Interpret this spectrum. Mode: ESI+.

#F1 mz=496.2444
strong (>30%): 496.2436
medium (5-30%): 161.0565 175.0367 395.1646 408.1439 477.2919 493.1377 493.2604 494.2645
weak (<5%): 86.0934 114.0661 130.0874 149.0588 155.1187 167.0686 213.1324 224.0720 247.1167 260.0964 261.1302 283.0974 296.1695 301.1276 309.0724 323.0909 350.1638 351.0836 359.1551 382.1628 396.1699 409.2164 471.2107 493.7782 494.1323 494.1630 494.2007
Ion formula probably C28H30N7O2+. It comes off at 136 s.

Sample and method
Sample origin: Mus musculus
Mass spectrometer: maXis
This injection: material: feces; treatment: saline, Streptococcus
Study: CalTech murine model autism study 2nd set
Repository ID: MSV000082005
